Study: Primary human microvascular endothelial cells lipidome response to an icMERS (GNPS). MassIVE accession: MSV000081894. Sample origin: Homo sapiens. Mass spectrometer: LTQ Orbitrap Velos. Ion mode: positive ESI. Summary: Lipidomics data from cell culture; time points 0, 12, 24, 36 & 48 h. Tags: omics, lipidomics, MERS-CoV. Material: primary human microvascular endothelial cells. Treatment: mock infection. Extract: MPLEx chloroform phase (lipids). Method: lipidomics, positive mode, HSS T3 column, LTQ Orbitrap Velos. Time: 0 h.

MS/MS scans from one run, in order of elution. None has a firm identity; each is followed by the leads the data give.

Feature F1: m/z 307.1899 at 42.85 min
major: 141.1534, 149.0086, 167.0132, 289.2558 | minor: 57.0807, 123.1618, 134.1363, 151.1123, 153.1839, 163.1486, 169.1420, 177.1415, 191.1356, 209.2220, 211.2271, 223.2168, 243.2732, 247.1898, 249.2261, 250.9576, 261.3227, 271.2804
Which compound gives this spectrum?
The ion is C18H27O4+. This scan alone may not settle the call. Some main peaks are unassigned, so the spectrum may be mixed.

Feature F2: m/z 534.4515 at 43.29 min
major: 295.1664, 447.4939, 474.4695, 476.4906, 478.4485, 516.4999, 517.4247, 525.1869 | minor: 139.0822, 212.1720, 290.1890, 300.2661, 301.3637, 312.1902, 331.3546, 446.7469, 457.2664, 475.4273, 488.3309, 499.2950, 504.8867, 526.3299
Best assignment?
Best ion formula, uncertain: C33H60NO4+. Some main peaks are unassigned, so the spectrum may be mixed.

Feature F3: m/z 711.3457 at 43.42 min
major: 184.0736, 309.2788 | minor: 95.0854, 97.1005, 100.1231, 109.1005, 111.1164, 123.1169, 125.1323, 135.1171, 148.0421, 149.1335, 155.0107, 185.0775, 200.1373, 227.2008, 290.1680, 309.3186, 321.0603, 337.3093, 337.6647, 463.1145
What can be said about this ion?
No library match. No formula scored well. Fragments with one fitting formula: 135.1171 C10H15+, 123.1169 C9H15+, 95.0854 C7H11+.

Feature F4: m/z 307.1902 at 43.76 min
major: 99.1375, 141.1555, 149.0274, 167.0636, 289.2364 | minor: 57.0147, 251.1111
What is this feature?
Likely siloxane background ion. This scan alone may not settle the call.

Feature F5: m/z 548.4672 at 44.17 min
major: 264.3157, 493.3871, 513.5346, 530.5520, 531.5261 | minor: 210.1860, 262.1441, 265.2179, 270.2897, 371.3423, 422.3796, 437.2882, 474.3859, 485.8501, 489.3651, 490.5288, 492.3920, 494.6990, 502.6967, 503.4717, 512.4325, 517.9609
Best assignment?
Best ion formula, uncertain: C34H62NO4+. This scan alone may not settle the call. Some main peaks are unassigned, so the spectrum may be mixed.

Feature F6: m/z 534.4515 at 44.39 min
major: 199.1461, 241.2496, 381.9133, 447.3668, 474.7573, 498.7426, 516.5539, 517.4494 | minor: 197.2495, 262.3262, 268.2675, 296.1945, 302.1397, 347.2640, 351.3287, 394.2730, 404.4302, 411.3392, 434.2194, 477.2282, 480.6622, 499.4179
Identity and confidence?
Best ion formula, uncertain: C33H60NO4+. Some main peaks are unassigned, so the spectrum may be mixed.

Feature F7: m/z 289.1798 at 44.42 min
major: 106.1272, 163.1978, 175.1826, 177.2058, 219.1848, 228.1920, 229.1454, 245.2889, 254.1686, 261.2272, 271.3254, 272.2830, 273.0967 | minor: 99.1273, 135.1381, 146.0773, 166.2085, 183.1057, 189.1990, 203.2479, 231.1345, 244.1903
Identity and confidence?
Best ion formula, uncertain: C18H25O3+. This ion alone may not settle the call. Some main peaks are unassigned, so the spectrum may be mixed.

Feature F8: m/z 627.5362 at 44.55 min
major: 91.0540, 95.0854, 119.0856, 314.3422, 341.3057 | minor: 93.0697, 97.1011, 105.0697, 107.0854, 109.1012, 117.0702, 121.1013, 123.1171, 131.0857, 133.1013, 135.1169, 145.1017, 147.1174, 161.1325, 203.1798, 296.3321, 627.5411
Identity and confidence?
Best ion formula, uncertain: C41H71O4+. Some main peaks are unassigned, so the spectrum may be mixed.

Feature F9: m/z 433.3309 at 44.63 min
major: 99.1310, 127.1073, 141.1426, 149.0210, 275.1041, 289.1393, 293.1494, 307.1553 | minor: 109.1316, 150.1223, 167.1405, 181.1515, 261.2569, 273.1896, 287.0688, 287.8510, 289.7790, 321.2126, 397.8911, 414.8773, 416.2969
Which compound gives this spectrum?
Best ion formula, uncertain: C27H45O4+. This scan alone may not settle the call. Some main peaks are unassigned, so the spectrum may be mixed.

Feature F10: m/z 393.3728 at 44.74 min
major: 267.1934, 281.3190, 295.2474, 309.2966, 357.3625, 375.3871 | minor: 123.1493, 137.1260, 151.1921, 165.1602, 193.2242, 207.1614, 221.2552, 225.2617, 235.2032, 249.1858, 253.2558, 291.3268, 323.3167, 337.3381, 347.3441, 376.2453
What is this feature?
The ion is C26H49O2+. This scan alone may not settle the call. Some main peaks are unassigned, so the spectrum may be mixed.

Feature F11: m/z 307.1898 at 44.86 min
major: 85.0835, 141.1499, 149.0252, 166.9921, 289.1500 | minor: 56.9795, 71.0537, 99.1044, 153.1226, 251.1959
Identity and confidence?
The ion is C18H27O4+. This scan alone may not settle the call. Some main peaks are unassigned, so the spectrum may be mixed.

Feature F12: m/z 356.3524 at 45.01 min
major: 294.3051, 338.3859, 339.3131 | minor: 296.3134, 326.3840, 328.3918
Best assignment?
The ion is C22H46NO2+. Some main peaks are unassigned, so the spectrum may be mixed.

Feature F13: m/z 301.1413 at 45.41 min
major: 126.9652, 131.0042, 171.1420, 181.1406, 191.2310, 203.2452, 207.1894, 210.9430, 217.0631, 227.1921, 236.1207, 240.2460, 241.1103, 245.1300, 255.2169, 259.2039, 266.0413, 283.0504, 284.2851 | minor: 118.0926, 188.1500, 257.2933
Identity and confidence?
Best ion formula, uncertain: C16H22NaO4+. This scan alone may not settle the call. Some main peaks are unassigned, so the spectrum may be mixed.

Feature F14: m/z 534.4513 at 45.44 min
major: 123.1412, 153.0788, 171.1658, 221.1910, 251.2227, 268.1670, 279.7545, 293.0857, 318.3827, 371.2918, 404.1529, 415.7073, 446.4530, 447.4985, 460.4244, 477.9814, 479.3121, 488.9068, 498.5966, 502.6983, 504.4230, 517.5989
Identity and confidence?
Best ion formula, uncertain: C33H60NO4+. This scan alone may not settle the call. Some main peaks are unassigned, so the spectrum may be mixed.

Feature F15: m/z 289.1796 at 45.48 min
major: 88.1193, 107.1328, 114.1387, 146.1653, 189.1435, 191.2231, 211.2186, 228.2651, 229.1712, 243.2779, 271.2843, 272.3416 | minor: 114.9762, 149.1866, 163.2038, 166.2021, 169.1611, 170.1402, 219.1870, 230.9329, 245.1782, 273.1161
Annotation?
Best ion formula, uncertain: C18H25O3+. This scan alone may not settle the call. Some main peaks are unassigned, so the spectrum may be mixed.

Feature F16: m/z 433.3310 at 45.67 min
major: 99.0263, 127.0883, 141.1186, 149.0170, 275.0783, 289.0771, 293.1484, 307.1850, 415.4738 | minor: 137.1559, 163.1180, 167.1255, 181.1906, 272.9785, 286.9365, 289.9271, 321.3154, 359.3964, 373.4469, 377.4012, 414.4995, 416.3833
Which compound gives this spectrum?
The ion is C27H45O4+. This scan alone may not settle the call. Some main peaks are unassigned, so the spectrum may be mixed.

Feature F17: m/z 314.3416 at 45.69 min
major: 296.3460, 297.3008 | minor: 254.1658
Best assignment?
Best ion formula, uncertain: C20H44NO+. This scan alone may not settle the call. Some main peaks are unassigned, so the spectrum may be mixed.

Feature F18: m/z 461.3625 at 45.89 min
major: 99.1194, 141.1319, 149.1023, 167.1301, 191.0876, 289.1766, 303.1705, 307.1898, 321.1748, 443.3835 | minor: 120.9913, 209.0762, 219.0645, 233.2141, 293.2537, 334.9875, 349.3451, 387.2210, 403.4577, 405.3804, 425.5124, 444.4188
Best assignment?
Best ion formula, uncertain: C29H49O4+. Some main peaks are unassigned, so the spectrum may be mixed.

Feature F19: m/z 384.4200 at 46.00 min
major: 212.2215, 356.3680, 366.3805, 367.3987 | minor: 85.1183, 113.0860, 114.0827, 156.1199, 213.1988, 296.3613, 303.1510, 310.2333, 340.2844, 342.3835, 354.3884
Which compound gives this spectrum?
Best ion formula, uncertain: C25H54NO+. This scan alone may not settle the call.

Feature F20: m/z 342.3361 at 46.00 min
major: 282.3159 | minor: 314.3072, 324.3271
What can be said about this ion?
C21H44NO2+; most likely C21H43NO2 as [M+H]+. No structure assigned.
Candidates for C21H43NO2 [M+H]+, with the chance of each: 3-(octadecylamino)propanoic acid, CCCCCCCCCCCCCCCCCCNCCC(=O)O (28%); something else (72%)

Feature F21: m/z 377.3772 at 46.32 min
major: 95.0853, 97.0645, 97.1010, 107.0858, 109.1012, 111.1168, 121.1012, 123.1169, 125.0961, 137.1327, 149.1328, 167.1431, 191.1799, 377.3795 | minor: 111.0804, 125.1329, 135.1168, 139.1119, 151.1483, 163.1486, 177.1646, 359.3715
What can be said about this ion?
Best ion formula, uncertain: C26H49O+.

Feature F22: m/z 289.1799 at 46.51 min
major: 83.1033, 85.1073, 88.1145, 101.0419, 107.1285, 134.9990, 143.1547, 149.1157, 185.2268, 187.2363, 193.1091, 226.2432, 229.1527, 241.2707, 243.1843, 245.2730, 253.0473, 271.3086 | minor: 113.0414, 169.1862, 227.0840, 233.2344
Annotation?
Best ion formula, uncertain: C18H25O3+. This scan alone may not settle the call. Some main peaks are unassigned, so the spectrum may be mixed.
